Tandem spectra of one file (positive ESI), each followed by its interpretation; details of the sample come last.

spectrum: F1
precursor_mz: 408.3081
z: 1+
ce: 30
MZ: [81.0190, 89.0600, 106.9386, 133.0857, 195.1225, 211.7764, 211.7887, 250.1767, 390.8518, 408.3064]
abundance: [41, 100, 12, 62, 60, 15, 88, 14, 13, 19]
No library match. No formula scored well. By mass alone: 133.0857 C6H13O3+, 89.0600 C4H9O2+. Retention 17.7 min.

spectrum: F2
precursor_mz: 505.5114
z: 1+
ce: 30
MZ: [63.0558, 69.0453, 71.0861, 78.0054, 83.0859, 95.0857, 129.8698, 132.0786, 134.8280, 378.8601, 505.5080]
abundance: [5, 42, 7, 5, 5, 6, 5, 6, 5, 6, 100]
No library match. No formula scored well. By mass alone: 95.0857 C7H11+, 83.0859 C6H11+, 71.0861 C5H11+, 69.0453 C3H5N2+. Retention 17.7 min.

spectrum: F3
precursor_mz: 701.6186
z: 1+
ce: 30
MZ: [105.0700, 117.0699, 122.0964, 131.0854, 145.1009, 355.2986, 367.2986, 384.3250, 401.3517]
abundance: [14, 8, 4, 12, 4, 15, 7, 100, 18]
Best ion formula, uncertain: C44H81N2O4+. Likely class: Fatty Acyls. Confidence 0.67. Retention 17.7 min.
Ranked candidates for C44H80N2O4 [M+H]+: CCCCCCC(O)CCCCCCCCCCC(=O)NCc1cccc(CNC(=O)CCCCCCCCCCC(O)CCCCCC)c1 51% | something else 49%
Annotated peaks: 105.0700 C8H9+ | 117.0699 C9H9+ | 122.0964 C8H12N+ | 131.0854 C10H11+

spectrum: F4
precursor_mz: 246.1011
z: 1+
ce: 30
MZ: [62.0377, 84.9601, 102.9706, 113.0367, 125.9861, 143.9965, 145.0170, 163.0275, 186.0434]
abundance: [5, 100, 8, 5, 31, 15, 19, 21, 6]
Reads as calcium adduct ion (CaC9H20NO4+). Confidence 0.85. Retention 17.7 min.

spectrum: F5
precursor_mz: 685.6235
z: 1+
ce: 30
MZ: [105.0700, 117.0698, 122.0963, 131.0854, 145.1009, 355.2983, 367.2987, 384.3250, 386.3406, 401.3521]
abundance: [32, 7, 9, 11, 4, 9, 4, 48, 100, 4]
Best ion formula, uncertain: C44H81N2O3+. Retention 17.8 min.

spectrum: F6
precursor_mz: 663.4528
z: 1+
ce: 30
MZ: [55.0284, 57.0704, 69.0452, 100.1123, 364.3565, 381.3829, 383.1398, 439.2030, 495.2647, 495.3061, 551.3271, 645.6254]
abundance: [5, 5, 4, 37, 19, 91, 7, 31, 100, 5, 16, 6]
Likely formula C42H63O4P ([M+H]+, ion C42H64O4P+). Retention 17.8 min.

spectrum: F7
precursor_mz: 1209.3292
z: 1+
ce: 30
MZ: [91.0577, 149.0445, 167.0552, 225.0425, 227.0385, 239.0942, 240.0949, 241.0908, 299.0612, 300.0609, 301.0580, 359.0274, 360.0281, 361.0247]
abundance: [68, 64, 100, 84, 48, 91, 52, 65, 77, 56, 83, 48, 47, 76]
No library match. No formula scored well. By mass alone: 149.0445 C5H9O5+. Retention 17.8 min.

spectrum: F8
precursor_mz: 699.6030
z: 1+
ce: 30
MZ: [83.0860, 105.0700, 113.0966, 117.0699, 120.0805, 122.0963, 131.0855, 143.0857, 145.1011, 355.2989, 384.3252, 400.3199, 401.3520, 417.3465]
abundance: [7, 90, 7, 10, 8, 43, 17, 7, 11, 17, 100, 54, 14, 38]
Best ion formula, uncertain: C44H79N2O4+. Confidence 0.64. Retention 17.8 min.
Ranked candidates for C44H78N2O4 [M+H]+: CCCCCCC(O)CC=CCCCCCCCC(=O)NCc1cccc(CNC(=O)CCCCCCCCCCC(O)CCCCCC)c1 (in silico) 15% | something else 85%
Annotated peaks: 83.0860 C6H11+ | 105.0700 C8H9+ | 113.0966 C7H13O+ | 117.0699 C9H9+ | 120.0805 C8H10N+ | 122.0963 C8H12N+ | 131.0855 C10H11+ | 143.0857 C11H11+ | 145.1011 C11H13+ | 355.2989 C25H39O+ | 401.3520 C26H45N2O+

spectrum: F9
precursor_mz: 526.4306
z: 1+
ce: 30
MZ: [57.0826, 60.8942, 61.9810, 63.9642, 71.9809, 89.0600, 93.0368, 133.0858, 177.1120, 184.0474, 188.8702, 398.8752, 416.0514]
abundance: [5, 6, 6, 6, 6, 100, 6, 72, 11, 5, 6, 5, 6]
Best ion formula, uncertain: C27H60NO8+. The call may need more than this one scan. Confidence 0.82. Retention 17.8 min.
Ranked candidates for C27H56O8 [M+NH4]+: CCCCCCCCCCCCCOCCOCCOCCOCCOCCOCCOCCO 13% | CC(C)CCCCCCCCCCOCCOCCOCCOCCOCCOCCOCCO 10% | something else 77%

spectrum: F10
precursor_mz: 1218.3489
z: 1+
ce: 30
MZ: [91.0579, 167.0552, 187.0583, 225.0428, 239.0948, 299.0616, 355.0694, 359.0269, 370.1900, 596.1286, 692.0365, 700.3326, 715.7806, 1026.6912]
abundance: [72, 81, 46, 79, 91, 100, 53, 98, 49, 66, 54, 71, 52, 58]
Likely siloxane background ion. This scan alone may not settle the call. Confidence 0.93. Retention 17.8 min.

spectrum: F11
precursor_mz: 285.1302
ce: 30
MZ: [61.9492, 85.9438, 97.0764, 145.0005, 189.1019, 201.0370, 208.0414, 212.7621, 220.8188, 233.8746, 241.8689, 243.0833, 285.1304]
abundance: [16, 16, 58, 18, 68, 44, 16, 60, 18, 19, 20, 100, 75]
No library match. No formula scored well. Losses from the precursor: C3H6 to 243.0833. Retention 17.8 min.

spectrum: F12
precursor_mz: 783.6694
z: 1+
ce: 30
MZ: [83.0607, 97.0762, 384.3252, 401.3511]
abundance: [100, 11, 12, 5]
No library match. No formula scored well. By mass alone: 97.0762 C5H9N2+, 83.0607 C4H7N2+. Retention 17.8 min.

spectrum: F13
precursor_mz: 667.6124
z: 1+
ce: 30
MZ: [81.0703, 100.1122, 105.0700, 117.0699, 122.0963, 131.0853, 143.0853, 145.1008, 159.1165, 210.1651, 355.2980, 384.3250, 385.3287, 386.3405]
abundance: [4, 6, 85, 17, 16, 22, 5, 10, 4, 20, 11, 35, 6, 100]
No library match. No formula scored well. By mass alone: 131.0853 C10H11+, 122.0963 C8H12N+, 117.0699 C9H9+, 105.0700 C8H9+, 100.1122 C6H14N+. Retention 17.8 min.

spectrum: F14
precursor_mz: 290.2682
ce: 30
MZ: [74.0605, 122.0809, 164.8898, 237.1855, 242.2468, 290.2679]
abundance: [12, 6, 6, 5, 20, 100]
Best ion formula, uncertain: C16H36NO3+. The call may need more than this one scan. Retention 17.8 min.

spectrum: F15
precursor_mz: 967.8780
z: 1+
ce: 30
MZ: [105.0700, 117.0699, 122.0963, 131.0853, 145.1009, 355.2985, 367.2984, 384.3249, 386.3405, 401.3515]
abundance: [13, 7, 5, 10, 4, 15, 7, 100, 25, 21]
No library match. No formula scored well. By mass alone: 131.0853 C10H11+, 117.0699 C9H9+, 105.0700 C8H9+. Retention 17.8 min.

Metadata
MS platform: Thermo Q Exactive HF-X Orbitrap
Preparation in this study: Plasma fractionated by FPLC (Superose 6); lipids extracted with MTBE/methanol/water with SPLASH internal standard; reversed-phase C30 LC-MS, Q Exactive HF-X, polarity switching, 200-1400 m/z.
Run details: method: reversed phase C30, polarity switching; run type: pooled QC; sample source: Plasma VLDL Fraction; material: Blood (plasma); chromatography: Reversed phase; Thermo Accucore C30 (150 x 2.1 mm, 2.6 µm)
Data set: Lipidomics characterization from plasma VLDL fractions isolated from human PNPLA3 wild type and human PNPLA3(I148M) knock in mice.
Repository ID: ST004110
